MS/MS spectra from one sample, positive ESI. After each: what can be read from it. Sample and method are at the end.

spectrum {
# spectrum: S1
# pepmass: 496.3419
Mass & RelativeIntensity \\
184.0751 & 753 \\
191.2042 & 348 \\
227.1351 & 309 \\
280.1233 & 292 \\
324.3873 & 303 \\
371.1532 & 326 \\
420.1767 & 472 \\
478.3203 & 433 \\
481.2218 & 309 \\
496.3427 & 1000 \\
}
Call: Tentative composition C24H51NO7P+. This scan alone may not settle the call. Much of the strong signal is not assigned to this ion. Elutes at 358 s.

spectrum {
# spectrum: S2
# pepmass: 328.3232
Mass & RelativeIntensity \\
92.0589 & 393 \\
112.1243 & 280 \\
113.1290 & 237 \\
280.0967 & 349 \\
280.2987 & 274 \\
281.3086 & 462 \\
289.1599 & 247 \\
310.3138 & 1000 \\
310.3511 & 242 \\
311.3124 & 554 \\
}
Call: Tentative composition C20H42NO2+. Much of the strong signal is not assigned to this ion. Elutes at 359 s.

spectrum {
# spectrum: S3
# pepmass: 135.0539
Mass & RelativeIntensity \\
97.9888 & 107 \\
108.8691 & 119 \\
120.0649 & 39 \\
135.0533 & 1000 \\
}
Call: Tentative composition C5H8N2NaO+. This ion alone may not settle the call. Elutes at 360 s.

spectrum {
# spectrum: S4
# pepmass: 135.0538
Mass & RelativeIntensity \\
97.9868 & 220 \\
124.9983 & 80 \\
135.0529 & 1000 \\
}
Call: Composition C5H8N2NaO+; not identified further. This ion alone may not settle the call. Elutes at 362 s.

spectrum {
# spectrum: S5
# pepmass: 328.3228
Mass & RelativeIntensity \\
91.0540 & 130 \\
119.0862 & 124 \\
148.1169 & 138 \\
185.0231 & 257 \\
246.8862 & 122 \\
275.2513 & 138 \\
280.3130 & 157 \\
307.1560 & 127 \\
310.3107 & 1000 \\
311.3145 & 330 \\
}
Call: Composition C20H42NO2+; not identified further. Elutes at 362 s.

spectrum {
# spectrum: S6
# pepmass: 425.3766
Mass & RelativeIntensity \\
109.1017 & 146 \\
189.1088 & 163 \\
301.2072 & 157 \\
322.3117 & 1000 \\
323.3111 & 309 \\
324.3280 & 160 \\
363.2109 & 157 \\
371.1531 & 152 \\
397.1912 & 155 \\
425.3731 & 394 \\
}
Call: C25H49N2O3+; most likely C25H48N2O3 as [M+H]+. No structure assigned. Much of the strong signal is not assigned to this ion. Elutes at 362 s.

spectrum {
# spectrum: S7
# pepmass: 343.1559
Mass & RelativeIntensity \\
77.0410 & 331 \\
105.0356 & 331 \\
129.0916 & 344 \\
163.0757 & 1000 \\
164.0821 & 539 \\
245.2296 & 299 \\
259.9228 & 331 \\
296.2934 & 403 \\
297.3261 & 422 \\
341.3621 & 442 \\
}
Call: Tentative composition C20H23O5+. Much of the strong signal is not assigned to this ion. Elutes at 363 s.

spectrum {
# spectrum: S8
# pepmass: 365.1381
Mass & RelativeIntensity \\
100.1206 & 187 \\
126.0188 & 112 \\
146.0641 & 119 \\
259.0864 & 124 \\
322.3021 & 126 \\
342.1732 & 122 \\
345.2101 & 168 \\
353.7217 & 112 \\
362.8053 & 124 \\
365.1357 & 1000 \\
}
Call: Tentative composition C20H22NaO5+. This ion alone may not settle the call. Elutes at 365 s.

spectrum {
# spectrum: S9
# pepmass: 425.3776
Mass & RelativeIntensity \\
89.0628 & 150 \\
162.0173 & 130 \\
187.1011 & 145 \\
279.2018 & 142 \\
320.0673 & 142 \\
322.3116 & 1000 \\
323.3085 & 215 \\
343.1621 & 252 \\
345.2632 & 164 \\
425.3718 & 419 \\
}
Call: Tentative composition C25H49N2O3+. Much of the strong signal is not assigned to this ion. Elutes at 366 s.

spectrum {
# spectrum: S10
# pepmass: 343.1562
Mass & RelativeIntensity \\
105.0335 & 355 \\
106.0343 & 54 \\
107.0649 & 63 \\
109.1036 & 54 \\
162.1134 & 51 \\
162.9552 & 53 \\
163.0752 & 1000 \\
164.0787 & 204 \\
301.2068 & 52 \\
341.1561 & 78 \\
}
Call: [M+H]+ of C20H22O5; a weak lead is Di(propylene glycol) dibenzoate, CC(COCC(C)OC(=O)c1ccccc1)OC(=O)c1ccccc1 or something close to it. This scan alone may not settle the call. Confidence 0.65. Elutes at 370 s.
Ranked candidates for C20H22O5 [M+H]+: Di(propylene glycol) dibenzoate, CC(COCC(C)OC(=O)c1ccccc1)OC(=O)c1ccccc1 0.46 | 2-(2-benzoyloxypropoxy)propyl benzoate, CC(COC(=O)c1ccccc1)OCC(C)OC(=O)c1ccccc1 0.19 | 3-(3-benzoyloxypropoxy)propyl benzoate, O=C(OCCCOCCCOC(=O)c1ccccc1)c1ccccc1 0.07 | something else 0.28
Peak assignments: 105.0335 C7H5O+ | 163.0752 C10H11O2+

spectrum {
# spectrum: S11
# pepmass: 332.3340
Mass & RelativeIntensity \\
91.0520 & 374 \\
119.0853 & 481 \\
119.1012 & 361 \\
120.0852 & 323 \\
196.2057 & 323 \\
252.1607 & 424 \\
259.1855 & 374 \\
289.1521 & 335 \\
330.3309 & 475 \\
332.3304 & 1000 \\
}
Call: Tentative composition C23H42N+. Much of the strong signal is not assigned to this ion. Elutes at 371 s.

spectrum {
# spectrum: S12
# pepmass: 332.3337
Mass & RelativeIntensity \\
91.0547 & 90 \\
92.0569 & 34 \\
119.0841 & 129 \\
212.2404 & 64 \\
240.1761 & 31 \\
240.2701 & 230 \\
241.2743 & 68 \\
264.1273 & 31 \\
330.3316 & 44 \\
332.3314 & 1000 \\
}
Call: [M]+ of C23H42N; a weak lead is Benzyl-dimethyl-tetradecylammonium, CCCCCCCCCCCCCC[N+](C)(C)Cc1ccccc1 or something close to it. Elutes at 373 s.

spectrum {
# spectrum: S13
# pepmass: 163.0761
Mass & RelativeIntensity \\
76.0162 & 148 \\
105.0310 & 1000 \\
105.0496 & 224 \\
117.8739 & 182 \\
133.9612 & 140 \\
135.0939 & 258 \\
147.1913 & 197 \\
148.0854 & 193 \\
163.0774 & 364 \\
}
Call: Tentative composition C10H11O2+. This scan alone may not settle the call. Much of the strong signal is not assigned to this ion. Elutes at 374 s.

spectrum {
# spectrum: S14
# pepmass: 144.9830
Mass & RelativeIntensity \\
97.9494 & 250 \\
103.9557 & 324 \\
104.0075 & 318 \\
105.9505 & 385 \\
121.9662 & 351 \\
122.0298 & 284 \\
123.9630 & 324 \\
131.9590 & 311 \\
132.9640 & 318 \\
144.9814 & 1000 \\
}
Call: Reads as iron adduct ion (FeC3H7NO2+). This scan alone may not settle the call. Confidence 0.92. Elutes at 376 s.

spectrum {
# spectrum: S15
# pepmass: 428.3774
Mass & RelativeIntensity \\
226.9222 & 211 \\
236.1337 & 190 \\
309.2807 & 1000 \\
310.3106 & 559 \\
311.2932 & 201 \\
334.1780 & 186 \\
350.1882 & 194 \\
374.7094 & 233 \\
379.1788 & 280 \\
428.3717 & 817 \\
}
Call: Composition C25H50NO4+; not identified further. Much of the strong signal is not assigned to this ion. Elutes at 378 s.

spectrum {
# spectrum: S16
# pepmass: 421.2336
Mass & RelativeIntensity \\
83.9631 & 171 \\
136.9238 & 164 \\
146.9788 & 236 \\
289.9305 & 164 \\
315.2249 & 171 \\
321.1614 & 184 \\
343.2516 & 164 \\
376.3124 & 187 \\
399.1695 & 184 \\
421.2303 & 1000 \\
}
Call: Tentative composition C18H39NaO7P+. This scan alone may not settle the call. Elutes at 379 s.

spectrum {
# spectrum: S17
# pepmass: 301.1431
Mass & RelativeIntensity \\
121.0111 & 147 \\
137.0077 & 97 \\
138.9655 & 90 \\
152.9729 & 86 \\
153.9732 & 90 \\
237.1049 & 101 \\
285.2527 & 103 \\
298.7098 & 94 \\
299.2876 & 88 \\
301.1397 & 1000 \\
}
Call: Tentative composition C16H22NaO4+. This scan alone may not settle the call. Elutes at 381 s.

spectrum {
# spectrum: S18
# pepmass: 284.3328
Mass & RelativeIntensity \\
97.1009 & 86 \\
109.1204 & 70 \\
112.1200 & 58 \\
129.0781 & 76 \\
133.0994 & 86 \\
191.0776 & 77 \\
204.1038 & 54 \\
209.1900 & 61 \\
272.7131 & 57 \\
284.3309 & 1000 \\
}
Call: No formula scored well. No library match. Elutes at 381 s.

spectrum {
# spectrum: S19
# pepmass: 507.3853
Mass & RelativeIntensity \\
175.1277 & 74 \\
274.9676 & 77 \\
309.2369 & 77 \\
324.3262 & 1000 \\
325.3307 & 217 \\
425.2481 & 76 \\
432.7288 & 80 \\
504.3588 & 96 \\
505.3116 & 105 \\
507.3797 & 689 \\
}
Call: [M+H]+ of C26H54N2O5S; probably CCCCCCCCCCCCCCCCCC(=O)NCCC[N+](C)(C)CC(O)CS(=O)(=O)[O-] or a near isomer. Confidence 0.71. Elutes at 381 s.
Ranked candidates for C26H54N2O5S [M+H]+: CCCCCCCCCCCCCCCCCC(=O)NCCC[N+](C)(C)CC(O)CS(=O)(=O)[O-] 0.71 | something else 0.29
Peak assignments: 309.2369 C14H33N2O5+ | 324.3262 C21H42NO+ | 507.3797 C26H55N2O5S+ (precursor)

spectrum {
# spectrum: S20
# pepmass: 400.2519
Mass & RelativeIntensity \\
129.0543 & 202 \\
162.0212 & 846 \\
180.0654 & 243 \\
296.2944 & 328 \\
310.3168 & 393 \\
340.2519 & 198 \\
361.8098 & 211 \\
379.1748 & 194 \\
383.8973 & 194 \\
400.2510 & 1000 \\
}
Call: C19H39NNaO4S+; most likely C19H39NO4S as [M+Na]+. No structure assigned. Elutes at 382 s.

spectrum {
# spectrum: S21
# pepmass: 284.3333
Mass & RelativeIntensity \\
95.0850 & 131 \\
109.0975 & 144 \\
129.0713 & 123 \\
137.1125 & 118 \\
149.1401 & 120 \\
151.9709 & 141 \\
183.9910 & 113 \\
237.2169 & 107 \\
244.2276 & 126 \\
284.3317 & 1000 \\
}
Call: No formula scored well. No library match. Elutes at 383 s.

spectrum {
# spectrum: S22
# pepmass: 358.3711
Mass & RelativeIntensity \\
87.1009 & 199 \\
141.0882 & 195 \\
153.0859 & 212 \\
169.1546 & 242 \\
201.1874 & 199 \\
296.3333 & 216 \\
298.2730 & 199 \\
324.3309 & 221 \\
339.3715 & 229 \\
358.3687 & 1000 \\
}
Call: Tentative composition C22H48NO2+. Much of the strong signal is not assigned to this ion. Elutes at 385 s.

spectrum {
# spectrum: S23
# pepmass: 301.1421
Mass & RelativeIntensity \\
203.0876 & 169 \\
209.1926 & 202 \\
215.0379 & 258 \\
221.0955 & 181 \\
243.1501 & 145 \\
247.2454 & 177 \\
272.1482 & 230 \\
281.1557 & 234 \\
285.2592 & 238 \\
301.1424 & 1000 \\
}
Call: Tentative composition C16H22NaO4+. This scan alone may not settle the call. Much of the strong signal is not assigned to this ion. Elutes at 385 s.

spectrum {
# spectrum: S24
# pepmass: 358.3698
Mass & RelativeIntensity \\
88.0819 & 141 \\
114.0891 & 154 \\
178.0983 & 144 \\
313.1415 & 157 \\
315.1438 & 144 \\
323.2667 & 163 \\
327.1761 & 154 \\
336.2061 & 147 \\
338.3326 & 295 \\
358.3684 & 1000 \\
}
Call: Tentative composition C22H48NO2+. This scan alone may not settle the call. Much of the strong signal is not assigned to this ion. Elutes at 386 s.

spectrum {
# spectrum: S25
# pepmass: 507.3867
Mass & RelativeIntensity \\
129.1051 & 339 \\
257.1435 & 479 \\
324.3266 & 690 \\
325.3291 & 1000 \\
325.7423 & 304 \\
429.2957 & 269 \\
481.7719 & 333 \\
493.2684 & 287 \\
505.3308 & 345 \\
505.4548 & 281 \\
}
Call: Tentative composition C26H55N2O5S+. Elutes at 386 s.

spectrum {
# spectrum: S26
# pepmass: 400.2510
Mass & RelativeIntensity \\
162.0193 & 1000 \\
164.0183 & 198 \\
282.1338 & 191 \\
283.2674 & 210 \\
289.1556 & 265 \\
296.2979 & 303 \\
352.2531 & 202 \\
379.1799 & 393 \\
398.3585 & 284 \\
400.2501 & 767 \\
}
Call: Tentative composition C19H39NNaO4S+. This scan alone may not settle the call. Much of the strong signal is not assigned to this ion. Elutes at 387 s.

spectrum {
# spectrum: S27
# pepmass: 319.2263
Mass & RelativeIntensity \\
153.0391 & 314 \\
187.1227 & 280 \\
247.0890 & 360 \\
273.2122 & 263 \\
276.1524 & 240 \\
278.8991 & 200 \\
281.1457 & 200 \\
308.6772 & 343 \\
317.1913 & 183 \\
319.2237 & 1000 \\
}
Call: Composition C18H32NaO3+; not identified further. This ion alone may not settle the call. Much of the strong signal is not assigned to this ion. Elutes at 389 s.

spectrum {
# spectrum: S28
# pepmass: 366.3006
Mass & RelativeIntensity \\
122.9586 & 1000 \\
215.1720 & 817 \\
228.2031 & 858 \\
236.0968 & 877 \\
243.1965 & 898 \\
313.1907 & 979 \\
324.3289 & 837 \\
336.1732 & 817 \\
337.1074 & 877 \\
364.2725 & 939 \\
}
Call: Composition C20H41NNaO3+; not identified further. This ion alone may not settle the call. Elutes at 391 s.

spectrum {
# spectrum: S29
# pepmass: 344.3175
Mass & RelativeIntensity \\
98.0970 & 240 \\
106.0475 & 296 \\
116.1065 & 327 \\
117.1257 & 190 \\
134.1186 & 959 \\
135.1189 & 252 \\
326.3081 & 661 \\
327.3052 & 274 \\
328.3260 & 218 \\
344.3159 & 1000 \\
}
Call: Composition C20H42NO3+; not identified further. Much of the strong signal is not assigned to this ion. Elutes at 393 s.

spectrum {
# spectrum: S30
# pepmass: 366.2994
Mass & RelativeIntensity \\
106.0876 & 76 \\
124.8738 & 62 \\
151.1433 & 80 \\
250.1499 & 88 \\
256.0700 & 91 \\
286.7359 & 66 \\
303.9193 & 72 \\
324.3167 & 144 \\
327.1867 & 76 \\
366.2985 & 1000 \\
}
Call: Composition C20H41NNaO3+; not identified further. This ion alone may not settle the call. Elutes at 393 s.

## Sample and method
Sample origin: Homo sapiens
Mass spectrometer: maXis
Method: C18 reverse phase, ESI positive, maXis
Material: hand skin swab
Clinical group: healthy
Extract: ethanol-water (1:1)
Title: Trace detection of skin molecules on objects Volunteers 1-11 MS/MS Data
Tags: proteomics
